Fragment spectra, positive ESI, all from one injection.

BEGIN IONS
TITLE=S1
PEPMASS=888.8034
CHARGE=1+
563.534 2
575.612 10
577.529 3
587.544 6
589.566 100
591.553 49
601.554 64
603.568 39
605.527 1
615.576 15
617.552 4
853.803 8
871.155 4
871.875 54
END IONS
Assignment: Ion formula probably C56H106NO6+. Eluted at 1673 s.

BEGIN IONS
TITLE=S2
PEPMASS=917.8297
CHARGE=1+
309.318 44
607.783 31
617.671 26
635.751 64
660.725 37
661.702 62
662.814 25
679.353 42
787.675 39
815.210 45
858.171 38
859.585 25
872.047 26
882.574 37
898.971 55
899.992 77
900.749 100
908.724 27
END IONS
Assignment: Ion formula probably C57H109N2O6+. This ion alone may not settle the call. Eluted at 1684 s.

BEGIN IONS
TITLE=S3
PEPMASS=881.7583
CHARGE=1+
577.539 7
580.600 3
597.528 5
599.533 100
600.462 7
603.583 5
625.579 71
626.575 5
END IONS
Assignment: The ion is C55H102NaO6+. A better scan would help confirm this. Eluted at 1685 s.

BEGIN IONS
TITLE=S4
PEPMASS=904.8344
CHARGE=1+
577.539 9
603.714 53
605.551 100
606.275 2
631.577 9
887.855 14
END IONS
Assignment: Ion formula probably C57H110NO6+. Eluted at 1712 s.
Assigned peaks: 605.551 C39H73O4+

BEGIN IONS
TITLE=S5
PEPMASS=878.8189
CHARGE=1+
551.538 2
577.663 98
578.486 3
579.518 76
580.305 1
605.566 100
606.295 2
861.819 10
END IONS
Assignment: Ion formula probably C55H108NO6+. A better scan would help confirm this. Eluted at 1713 s.

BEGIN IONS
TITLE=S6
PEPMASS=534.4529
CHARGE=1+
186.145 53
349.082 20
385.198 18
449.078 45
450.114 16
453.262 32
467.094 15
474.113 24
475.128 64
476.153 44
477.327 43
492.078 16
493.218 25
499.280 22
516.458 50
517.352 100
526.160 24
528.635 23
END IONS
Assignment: Ion formula probably C33H60NO4+. A better scan would help confirm this. Eluted at 1809 s.

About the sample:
Mass spectrometer: LTQ Velos ETD
Method: lipidomics LC-MS/MS positive mode
Run type: pooled QC
Dataset: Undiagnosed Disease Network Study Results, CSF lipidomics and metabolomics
